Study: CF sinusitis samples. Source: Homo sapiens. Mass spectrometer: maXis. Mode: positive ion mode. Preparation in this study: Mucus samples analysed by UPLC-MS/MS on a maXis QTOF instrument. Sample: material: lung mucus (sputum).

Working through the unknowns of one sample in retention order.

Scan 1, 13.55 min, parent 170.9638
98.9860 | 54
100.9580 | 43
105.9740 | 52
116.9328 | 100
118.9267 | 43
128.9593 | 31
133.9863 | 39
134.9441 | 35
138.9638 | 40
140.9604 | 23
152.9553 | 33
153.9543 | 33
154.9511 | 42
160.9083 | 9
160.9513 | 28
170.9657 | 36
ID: Reads as inorganic or metal-containing ion.

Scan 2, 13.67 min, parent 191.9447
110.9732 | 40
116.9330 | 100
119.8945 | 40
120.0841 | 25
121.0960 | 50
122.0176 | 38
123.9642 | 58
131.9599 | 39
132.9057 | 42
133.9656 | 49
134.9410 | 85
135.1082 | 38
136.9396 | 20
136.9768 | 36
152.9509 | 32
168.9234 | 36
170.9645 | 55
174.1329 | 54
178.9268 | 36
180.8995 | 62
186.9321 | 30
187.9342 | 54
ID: Reads as inorganic or metal-containing ion.

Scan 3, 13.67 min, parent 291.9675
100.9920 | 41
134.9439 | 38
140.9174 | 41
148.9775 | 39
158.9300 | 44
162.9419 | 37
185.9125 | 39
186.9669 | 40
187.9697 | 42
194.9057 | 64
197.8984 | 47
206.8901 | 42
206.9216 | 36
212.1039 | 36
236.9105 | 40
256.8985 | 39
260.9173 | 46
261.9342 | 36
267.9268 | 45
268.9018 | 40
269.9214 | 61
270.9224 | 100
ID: Reads as inorganic or metal-containing ion.
